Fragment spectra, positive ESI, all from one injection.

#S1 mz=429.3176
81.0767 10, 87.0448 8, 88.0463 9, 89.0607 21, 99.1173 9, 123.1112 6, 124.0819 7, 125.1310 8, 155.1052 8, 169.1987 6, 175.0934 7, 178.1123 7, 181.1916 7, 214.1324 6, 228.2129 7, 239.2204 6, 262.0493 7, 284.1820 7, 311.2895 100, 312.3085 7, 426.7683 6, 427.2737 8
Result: By mass alone: 99.1173 C7H15+, 87.0448 C4H7O2+. Elutes at 481 s.

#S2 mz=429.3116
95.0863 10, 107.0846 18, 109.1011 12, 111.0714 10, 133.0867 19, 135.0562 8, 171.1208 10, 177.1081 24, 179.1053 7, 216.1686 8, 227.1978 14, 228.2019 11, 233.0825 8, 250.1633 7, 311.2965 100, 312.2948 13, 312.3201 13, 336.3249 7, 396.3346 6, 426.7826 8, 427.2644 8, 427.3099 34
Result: Tentative composition C26H41N2O3+. This scan alone may not settle the call. Elutes at 480 s.

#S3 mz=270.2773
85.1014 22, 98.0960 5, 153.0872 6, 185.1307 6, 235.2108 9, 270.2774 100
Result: The ion is C17H36NO+. This scan alone may not settle the call. Elutes at 483 s.
Candidates for C17H35NO [M+H]+, with the chance of each: Capsi-amide, CC(=O)NCCCCCCCCCCCCC(C)C, p=12%; 3-[4-(2-ethyl-3-methylhexyl)piperidin-1-yl]propan-1-ol, CCCC(C)C(CC)CC1CCN(CCCO)CC1, p=3%; not listed, p=85%
Peak assignments: 270.2774 C17H36NO+ precursor; 98.0960 C6H12N+; 85.1014 C6H13+

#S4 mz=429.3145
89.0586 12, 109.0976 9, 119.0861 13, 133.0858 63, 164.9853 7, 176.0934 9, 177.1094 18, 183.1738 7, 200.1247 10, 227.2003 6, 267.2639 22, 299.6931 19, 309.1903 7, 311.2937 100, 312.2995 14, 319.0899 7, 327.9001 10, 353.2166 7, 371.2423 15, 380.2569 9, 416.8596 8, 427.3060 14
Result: By mass alone: 119.0861 C9H11+, 89.0586 C4H9O2+. Elutes at 479 s.

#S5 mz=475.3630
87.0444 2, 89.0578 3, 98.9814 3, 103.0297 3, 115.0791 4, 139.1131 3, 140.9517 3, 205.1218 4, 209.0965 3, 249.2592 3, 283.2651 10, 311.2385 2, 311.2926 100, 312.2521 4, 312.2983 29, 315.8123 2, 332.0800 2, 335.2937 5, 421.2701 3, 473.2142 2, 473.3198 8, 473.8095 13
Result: Tentative composition C26H51O7+. This scan alone may not settle the call. Elutes at 481 s.
Peak assignments: 311.2926 C20H39O2+; 205.1218 C13H17O2+

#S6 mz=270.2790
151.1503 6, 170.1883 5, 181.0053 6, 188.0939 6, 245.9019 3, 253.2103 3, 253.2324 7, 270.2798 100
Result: Tentative composition C17H36NO+. Elutes at 486 s.

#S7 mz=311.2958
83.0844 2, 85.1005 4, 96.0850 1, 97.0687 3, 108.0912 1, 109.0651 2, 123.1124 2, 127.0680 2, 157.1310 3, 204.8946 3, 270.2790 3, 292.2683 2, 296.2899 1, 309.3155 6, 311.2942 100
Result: Tentative composition C20H39O2+. This scan alone may not settle the call. Elutes at 487 s.

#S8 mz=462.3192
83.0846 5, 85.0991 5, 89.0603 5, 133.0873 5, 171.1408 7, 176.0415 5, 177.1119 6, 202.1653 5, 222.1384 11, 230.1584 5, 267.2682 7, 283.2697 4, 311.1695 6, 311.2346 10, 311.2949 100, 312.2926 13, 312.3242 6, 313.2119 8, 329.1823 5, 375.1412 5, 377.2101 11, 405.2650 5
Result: Tentative composition C27H44NO5+. This scan alone may not settle the call. Elutes at 478 s.
Candidates for C27H40O5 [M+NH4]+, with the chance of each: CC1CCC2(OC1)OC1CC3C4CCC5CC(O)CCC5(C)C4C(=O)C(=O)C3(C)C1C2C, p=12%; CC1COC2(OC3CC4C5CCC6CC(O)CCC6(C)C5CC(=O)C4(C)C3C2C)C(=O)C1, p=8%; Nummularogenin, CC1CCC2(OC1)OC1CC3C4CCC5CC(O)C(=O)CC5(C)C4CC(=O)C3(C)C1C2C, p=7%; CC1CCC2(OC1)OC1CC3C4CCC5=CC(O)C(O)CC5(C)C4CC(=O)C3(C)C1C2C, p=3%; not listed, p=70%
Peak assignments: 311.2949 C20H39O2+; 311.2346 C22H31O+; 267.2682 C18H35O+; 83.0846 C6H11+

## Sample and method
Source: Homo sapiens
MS platform: maXis impact HD
Study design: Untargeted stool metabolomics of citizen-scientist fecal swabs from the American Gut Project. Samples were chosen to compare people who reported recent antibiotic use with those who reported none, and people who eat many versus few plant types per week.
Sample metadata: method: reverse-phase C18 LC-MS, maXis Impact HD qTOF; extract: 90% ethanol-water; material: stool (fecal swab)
Study: American Gut Phase 1 - Metabolomics
Repository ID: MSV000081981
